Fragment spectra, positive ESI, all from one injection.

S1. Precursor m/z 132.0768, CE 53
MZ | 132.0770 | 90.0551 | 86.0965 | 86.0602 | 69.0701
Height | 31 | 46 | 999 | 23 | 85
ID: The ion is C4H10N3O2+. Much of the strong signal is not assigned to this ion. The spectrum may be mixed. Observed at 17.0 min.

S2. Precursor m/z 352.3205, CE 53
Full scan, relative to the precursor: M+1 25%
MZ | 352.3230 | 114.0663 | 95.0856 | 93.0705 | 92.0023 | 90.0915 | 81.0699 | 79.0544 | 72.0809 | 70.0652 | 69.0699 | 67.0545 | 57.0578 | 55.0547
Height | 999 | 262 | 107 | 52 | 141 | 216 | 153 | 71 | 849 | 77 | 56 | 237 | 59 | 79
annotation | precursor | - | C7H11+ | C7H9+ | - | C4H12NO+ | C6H9+ | C6H7+ | C4H10N+ | C4H8N+ | C5H9+ | C5H7+ | - | C4H7+
ID: [M+H]+ of C22H41NO2; a weak lead is 2-(dimethylamino)ethyl (9Z,12Z)-octadeca-9,12-dienoate, CCCCCC=CCC=CCCCCCCCC(=O)OCCN(C)C or something close to it. Class: Fatty Acyls. Observed at 16.9 min.
Ranked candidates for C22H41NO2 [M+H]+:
- 2-(dimethylamino)ethyl (9Z,12Z)-octadeca-9,12-dienoate, CCCCCC=CCC=CCCCCCCCC(=O)OCCN(C)C, p=0.55
- N-(1-hydroxybutan-2-yl)octadeca-9,12-dienamide, CCCCCC=CCC=CCCCCCCCC(=O)NC(CC)CO, p=0.05
- none of these, p=0.40

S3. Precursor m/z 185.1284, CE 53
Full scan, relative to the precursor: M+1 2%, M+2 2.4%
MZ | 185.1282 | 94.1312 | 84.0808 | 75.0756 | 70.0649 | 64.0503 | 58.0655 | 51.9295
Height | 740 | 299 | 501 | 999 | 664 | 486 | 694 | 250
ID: Likely multiply charged ion. This ion alone may not settle the call. Observed at 17.0 min.

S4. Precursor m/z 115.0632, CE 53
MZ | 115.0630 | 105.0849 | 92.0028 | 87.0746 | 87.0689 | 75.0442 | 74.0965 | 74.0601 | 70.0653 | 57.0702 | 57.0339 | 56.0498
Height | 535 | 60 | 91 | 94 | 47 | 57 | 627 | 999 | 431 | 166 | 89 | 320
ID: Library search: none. No confident formula. Low-mass fragments fit 75.0442 C3H7O2+, 74.0601 C3H8NO+, 70.0653 C4H8N+, 57.0702 C4H9+, 57.0339 C3H5O+, 56.0498 C3H6N+. Often a marker: 70.0653 (proline immonium); isomers are possible. The spectrum may be mixed. Observed at 17.0 min.

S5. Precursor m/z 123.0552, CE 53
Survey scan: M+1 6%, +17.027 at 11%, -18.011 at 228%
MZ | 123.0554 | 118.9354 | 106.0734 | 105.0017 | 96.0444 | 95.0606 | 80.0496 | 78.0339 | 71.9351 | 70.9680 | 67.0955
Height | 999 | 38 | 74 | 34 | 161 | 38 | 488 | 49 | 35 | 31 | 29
annotation | precursor | - | - | - | C5H6NO+ | C5H7N2+ | C5H6N+ | C5H4N+ | - | - | -
ID: [M+H]+ of C6H6N2O; best candidate, uncertain: Nicotinamide, NC(=O)c1cccnc1. Class: Pyridines and derivatives. Observed at 16.9 min.
Ranked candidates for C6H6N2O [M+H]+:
- Nicotinamide, NC(=O)c1cccnc1, p=0.62
- none of these, p=0.38

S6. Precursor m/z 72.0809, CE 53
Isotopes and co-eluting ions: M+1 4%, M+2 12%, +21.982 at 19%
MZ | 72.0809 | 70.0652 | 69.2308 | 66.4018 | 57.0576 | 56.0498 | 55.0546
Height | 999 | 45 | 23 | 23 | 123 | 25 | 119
annotation | precursor | - | - | - | - | C3H6N+ | C4H7+
ID: The ion is C4H10N+. May be an in-source fragment. Observed at 17.0 min.

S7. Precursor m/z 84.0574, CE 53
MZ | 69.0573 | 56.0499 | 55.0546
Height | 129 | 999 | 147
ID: C3H6N3+; most likely C3H5N3 as [M+H]+. No structure assigned. The spectrum may be mixed. Observed at 17.0 min.

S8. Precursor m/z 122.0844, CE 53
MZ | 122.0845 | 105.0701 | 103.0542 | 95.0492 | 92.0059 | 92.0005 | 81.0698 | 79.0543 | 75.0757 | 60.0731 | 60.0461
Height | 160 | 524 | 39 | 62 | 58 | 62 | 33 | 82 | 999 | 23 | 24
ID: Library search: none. No confident formula. Low-mass fragments fit 79.0543 C6H7+. The spectrum may be mixed. Observed at 16.9 min.

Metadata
Sample origin: Mus musculus
Acquired on: Thermo Q Exactive Orbitrap
Dose: 3 µg per mouse
Material: duodenum intestinal content
Time: 4 h after injection
Treatment: intracerebroventricular leptin
This injection: chromatography: HILIC; Merck SeQuant ZIC-HILIC (150 x 2.1 mm, 5 µm); treatment group: Leptin
Dataset: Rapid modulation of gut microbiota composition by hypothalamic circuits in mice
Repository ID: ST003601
